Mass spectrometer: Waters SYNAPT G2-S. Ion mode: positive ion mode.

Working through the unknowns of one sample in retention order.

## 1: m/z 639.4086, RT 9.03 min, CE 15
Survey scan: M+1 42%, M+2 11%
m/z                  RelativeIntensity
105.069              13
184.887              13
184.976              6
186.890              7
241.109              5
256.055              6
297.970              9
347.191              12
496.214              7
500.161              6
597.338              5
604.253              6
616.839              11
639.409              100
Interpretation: Best ion formula, uncertain: C35H59O10+. This scan alone may not settle the call.

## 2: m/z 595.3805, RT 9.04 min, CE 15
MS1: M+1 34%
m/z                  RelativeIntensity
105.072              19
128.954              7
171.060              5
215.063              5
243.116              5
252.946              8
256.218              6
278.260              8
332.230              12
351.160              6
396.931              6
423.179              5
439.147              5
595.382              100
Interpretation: Best ion formula, uncertain: C31H56NaO9+. This ion alone may not settle the call.

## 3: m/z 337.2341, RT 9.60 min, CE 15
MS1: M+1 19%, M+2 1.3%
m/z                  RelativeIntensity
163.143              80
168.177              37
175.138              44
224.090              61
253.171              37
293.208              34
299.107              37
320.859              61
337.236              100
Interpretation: Best ion formula, uncertain: C18H34NaO4+. This ion alone may not settle the call. Some main peaks are unassigned, so the spectrum may be mixed.

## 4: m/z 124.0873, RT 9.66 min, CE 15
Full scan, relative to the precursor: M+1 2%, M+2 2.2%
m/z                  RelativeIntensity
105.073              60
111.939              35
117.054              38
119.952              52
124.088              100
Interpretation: Best ion formula, uncertain: C6H10N3+. This scan alone may not settle the call. Some main peaks are unassigned, so the spectrum may be mixed.

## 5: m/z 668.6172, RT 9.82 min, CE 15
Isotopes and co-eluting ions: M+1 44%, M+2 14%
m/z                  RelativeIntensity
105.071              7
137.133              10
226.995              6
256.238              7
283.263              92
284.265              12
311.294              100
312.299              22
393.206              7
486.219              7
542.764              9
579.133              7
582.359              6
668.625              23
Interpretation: Best ion formula, uncertain: C41H82NO5+. This scan alone may not settle the call.
Annotated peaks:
- 105.071 C8H9+
- 137.133 C10H17+
- 283.263 C18H35O2+
- 311.294 C20H39O2+
- 668.625 C41H82NO5+ precursor

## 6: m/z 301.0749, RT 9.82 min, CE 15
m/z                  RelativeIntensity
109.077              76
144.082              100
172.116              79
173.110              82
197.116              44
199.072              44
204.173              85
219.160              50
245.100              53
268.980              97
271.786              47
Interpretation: Composition C18H15NaOP+; not identified further. This ion alone may not settle the call. Some main peaks are unassigned, so the spectrum may be mixed. The spectrum may be mixed.

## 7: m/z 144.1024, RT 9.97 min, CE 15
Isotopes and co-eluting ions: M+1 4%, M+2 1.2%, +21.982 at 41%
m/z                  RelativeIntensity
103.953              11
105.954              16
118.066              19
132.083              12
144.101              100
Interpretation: Best ion formula, uncertain: C7H14NO2+. This scan alone may not settle the call.

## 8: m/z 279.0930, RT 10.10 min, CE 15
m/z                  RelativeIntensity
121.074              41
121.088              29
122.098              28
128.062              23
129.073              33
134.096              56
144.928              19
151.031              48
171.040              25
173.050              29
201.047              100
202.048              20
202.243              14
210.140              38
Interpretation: Likely Triphenylphosphine oxide, O=P(c1ccccc1)(c1ccccc1)c1ccccc1 (C18H15OP, [M+H]+). Some main peaks are unassigned, so the spectrum may be mixed. The spectrum may be mixed.
